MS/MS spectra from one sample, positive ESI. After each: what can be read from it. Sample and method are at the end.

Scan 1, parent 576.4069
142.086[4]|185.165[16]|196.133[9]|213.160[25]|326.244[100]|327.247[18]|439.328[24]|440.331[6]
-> C31H54N5O5+; most likely C31H53N5O5 as [M+H]+. No structure assigned. Likely class: Carboxylic acids and derivatives. Confidence 0.79. Retention time: 6.3 min.
Possible structures for C31H53N5O5 [M+H]+ (probability): CNC(C(=O)NC(C(=O)N(C)C(C(=O)N(C)C(C(=O)NCCc1ccc(O)cc1)C(C)C)C(C)C)C(C)C)C(C)C 22%; CNC(C(=O)NC(C(=O)N(C)C(C(=O)N(C)C(C(=O)NCCc1ccccc1O)C(C)C)C(C)C)C(C)C)C(C)C (in silico) 6%; something else 72%
Peak assignments: 185.165 C10H21N2O+; 196.133 C11H18NO2+; 213.160 C11H21N2O2+

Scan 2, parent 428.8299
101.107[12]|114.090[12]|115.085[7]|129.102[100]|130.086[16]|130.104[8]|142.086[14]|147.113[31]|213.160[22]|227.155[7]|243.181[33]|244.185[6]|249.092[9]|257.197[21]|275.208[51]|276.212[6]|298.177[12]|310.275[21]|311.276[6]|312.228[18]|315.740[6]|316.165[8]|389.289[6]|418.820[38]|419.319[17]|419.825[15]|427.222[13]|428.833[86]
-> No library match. Formula: undetermined. Low-mass fragments fit 115.085 C5H11N2O+, 101.107 C5H13N2+. Retention time: 6.3 min.

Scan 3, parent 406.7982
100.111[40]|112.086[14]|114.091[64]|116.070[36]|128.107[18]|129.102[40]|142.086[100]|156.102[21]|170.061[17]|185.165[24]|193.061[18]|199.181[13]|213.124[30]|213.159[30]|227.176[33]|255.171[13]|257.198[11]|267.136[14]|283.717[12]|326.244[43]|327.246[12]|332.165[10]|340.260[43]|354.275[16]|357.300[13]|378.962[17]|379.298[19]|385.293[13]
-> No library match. Formula: undetermined. Low-mass fragments fit 116.070 C5H10NO2+, 100.111 C6H14N+. Retention time: 6.3 min.

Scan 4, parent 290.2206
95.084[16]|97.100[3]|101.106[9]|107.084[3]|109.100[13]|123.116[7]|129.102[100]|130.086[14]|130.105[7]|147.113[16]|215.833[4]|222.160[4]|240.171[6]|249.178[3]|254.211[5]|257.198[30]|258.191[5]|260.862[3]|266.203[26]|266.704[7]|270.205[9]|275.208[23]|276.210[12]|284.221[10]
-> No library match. Formula candidates: C17H28N3O+ (score 0.27, explains 53%). Low-mass fragments fit 101.106 C5H13N2+. Retention time: 6.2 min.

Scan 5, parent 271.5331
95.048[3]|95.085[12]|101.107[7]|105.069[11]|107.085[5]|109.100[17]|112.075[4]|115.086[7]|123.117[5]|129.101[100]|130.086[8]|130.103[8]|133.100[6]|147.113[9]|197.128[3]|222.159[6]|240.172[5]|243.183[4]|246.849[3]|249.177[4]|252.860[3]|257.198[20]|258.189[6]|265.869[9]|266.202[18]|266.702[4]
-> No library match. Formula: undetermined. Retention time: 6.2 min.

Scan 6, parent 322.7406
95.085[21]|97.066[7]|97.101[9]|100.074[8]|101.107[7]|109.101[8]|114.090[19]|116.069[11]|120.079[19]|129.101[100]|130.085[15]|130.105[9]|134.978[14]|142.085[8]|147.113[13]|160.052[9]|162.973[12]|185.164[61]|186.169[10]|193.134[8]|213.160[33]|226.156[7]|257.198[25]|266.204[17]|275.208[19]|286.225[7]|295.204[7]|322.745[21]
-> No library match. Formula: undetermined. Low-mass fragments fit 116.069 C5H10NO2+, 101.107 C5H13N2+, 97.101 C7H13+, 97.066 C6H9O+. Retention time: 6.2 min.

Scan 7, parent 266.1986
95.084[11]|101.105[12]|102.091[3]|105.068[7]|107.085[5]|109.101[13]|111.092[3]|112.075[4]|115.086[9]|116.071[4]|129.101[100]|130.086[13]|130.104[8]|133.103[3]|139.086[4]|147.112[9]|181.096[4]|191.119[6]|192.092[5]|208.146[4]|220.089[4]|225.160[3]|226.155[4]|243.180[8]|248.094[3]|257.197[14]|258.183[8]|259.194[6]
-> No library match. Formula: undetermined. Low-mass fragments fit 115.086 C5H11N2O+, 101.105 C5H13N2+. Retention time: 6.2 min.

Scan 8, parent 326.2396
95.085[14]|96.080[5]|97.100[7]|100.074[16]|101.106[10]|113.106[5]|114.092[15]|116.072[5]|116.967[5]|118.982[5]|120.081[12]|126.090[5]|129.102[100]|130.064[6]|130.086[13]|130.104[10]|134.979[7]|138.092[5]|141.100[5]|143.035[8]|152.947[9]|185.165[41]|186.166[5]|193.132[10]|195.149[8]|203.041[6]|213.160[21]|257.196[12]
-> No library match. Formula candidates: C17H32N3O3+ (score 0.09, explains 82%). Low-mass fragments fit 113.106 C6H13N2+, 101.106 C5H13N2+, 97.100 C7H13+. Retention time: 6.3 min.

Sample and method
Organism: Photorhabdus or Xenorhabdus
Instrument: impact
Preparation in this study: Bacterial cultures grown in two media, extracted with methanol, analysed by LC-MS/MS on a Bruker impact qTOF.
Extract: methanol
Method: Bruker impact qTOF LC-MS/MS
Material: bacterial culture extract
Study: PhotoXeno Thai screen
Keywords: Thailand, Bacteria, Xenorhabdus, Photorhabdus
